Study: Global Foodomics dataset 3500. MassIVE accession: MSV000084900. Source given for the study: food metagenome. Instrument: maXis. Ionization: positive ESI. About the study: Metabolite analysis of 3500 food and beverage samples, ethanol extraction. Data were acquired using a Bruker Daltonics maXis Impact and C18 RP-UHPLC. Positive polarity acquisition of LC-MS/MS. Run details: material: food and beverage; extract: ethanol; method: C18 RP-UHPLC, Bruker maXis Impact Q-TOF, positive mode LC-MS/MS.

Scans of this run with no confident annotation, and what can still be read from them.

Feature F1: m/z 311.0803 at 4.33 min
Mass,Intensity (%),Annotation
92.0495,8,C6H6N+ from *c1ccc(N)cc1
108.0440,39,C6H6NO+
127.0492,3,
141.0526,5,
154.0605,12,C6H8N3O2+ from *Nc1cc(OC)nc(OC)n1
155.0685,7,
156.0110,36,C6H6NO2S+ from *S(=O)(=O)c1ccc(N)cc1
156.0763,100,C6H10N3O2+ from *Nc1cc(OC)nc(OC)n1
157.0484,4,
157.0794,4,
173.0575,9,
218.0225,9,C6H8N3O4S+ from *S(=O)(=O)Nc1cc(OC)nc(OC)n1
230.0804,6,
245.1029,12,C12H13N4O2+ (H2O2S lost)
311.0798,16,C12H15N4O4S+ precursor
-> [M+H]+ of C12H14N4O4S, probably Sulfadimethoxine, COc1cc(NS(=O)(=O)c2ccc(N)cc2)nc(OC)n1. Class: Benzene and substituted derivatives. (p = 0.79).
Candidates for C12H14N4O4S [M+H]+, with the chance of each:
- Sulfadimethoxine, COc1cc(NS(=O)(=O)c2ccc(N)cc2)nc(OC)n1 0.79
- sulphamoprine, COc1cc(OC)nc(NS(=O)(=O)c2ccc(N)cc2)n1 0.09
- Sulfadoxine, COc1ncnc(NS(=O)(=O)c2ccc(N)cc2)c1OC 0.05
- none of these 0.07

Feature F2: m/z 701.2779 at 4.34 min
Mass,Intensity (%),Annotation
127.0379,4,C6H7O3+
166.0865,4,C9H12NO2+ from *Cc1[nH]c(C=O)c(C)c1CCO
179.0558,8,
321.1287,4,
325.1214,5,
345.1417,19,
379.0346,4,
379.1229,5,
395.2943,3,
396.1620,8,
411.1089,3,
464.2087,4,
468.1841,8,
469.1959,6,
472.1838,10,
473.1812,3,
486.1988,20,
487.2003,9,
490.1919,4,
490.3508,3,
491.1945,4,
512.1779,18,
513.1850,18,
514.1932,12,C27H29N3NaO6+ (C8H13NO4 lost)
544.2020,9,
545.2137,4,
609.2295,5,C32H34N4NaO7+ (C3H8O3 lost)
625.2017,3,
625.2617,19,
626.2625,5,
655.3224,4,
669.2531,100,C34H38N4NaO9+ (CH4O lost)
670.2551,38,
671.2547,8,
699.3197,6,
701.2788,96,C35H42N4NaO10+ precursor
-> [M+Na]+ of C35H42N4O10, probably Hv-NCC-1, COC(=O)C1C(=O)c2c([nH]c(Cc3[nH]c(C=O)c(C)c3CCO)c2C)C1c1[nH]c(CC2NC(=O)C(C(O)CO)=C2C)c(C)c1CCC(=O)O. Class: Tetrapyrroles and derivatives. (p = 0.70).
Candidates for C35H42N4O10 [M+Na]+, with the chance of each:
- Hv-NCC-1, COC(=O)C1C(=O)c2c([nH]c(Cc3[nH]c(C=O)c(C)c3CCO)c2C)C1c1[nH]c(CC2NC(=O)C(C(O)CO)=C2C)c(C)c1CCC(=O)O 0.70
- none of these 0.30

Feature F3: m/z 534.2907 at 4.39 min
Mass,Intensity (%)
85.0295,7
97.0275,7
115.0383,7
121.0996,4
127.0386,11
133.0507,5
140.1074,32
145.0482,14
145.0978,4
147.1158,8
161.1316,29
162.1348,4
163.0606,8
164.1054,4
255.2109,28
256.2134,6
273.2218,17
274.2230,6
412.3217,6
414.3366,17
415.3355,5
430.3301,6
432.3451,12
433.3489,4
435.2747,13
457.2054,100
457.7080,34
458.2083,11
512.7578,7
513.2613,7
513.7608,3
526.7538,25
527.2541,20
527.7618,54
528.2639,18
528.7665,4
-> By mass alone: 161.1316 C12H17+, 147.1158 C11H15+, 140.1074 C8H14NO+, 115.0383 C5H7O3+. Formula: undetermined. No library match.

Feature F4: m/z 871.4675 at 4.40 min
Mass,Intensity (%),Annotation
125.0965,3,
169.1231,4,
181.1221,11,C11H17O2+
215.1792,11,C16H23+
233.1893,5,C16H25O+
255.2115,3,
397.3088,4,
399.3247,5,C27H43O2+
415.3194,9,C27H43O3+
416.3229,3,
417.3360,4,C27H45O3+
435.2747,4,
559.3607,3,
561.3766,6,C33H53O7+
577.3730,100,C33H53O8+
578.3768,42,
579.3879,63,C33H55O8+
580.3917,17,
581.4006,3,
-> Tentative composition C44H71O17+. (p = 0.74)

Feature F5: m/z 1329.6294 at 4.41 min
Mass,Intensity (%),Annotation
115.0386,4,
127.0392,4,C6H7O3+
133.0492,7,C5H9O4+
145.0492,13,C6H9O4+
163.0600,22,C6H11O5+
241.0701,4,
259.0803,8,C11H15O7+
273.2216,7,C19H29O+
295.1018,24,C11H19O9+
296.1042,3,
325.1132,14,C12H21O10+
397.3100,9,C27H41O2+
399.3253,15,C27H43O2+
400.3285,4,
415.3207,57,C27H43O3+
416.3250,17,
417.3361,100,C27H45O3+
418.3396,30,
419.3441,4,
457.1548,4,C17H29O14+
577.3724,11,
578.3777,4,
579.3884,35,
580.3924,12,
709.4140,3,
711.4327,3,
1329.6346,3,C61H101O31+ precursor
-> Tentative composition C61H101O31+. (p = 0.53)

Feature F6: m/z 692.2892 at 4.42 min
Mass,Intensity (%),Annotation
115.0376,24,
127.0391,35,C6H7O3+
133.0481,18,C4H6N4Na+
145.0494,42,C6H9O4+
363.0589,19,
374.1850,28,
375.1898,16,
379.0241,15,
383.1855,17,
384.1975,16,
397.3123,24,
404.1986,21,
405.2018,28,
405.7075,15,
423.0839,25,C21H15N2O8+
441.0878,23,C19H18N2NaO9+
464.2153,33,
464.7161,16,
465.2225,26,
465.7244,15,
466.2279,17,
474.1686,14,C31H24NO4+
528.2396,26,
528.7479,14,
536.2432,15,
537.2405,35,
555.1232,23,
573.1385,32,
626.2715,13,C32H40N3O10+ (CH3N2Na lost)
626.7720,13,
627.2786,53,
627.7778,22,
628.2867,21,
641.2192,21,
684.3005,19,
692.2922,100,C33H43N5NaO10+ precursor
-> Ion C33H43N5NaO10+, likely [M+Na]+ of C33H43N5O10; structure open. This ion alone may not settle the call. (p = 0.85)

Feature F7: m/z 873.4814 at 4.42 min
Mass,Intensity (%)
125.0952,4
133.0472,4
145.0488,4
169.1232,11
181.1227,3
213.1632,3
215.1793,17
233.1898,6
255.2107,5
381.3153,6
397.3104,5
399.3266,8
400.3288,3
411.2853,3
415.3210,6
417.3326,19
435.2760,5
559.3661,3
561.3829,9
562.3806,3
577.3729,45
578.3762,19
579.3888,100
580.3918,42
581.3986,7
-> Tentative composition C44H71O17+. What was isolated is the M+2 isotope of that ion. (p = 0.57)

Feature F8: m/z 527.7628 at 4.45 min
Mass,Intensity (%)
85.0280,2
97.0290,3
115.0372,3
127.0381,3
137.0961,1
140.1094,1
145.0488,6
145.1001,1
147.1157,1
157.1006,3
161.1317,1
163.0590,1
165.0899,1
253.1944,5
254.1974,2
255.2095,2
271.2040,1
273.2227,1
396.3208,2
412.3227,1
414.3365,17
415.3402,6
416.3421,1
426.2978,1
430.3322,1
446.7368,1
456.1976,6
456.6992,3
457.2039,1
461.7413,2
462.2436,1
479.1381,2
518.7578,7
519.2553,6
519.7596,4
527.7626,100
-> By mass alone: 161.1317 C12H17+, 157.1006 C12H13+, 97.0290 C5H5O2+, 85.0280 C4H5O2+. Formula: undetermined. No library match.
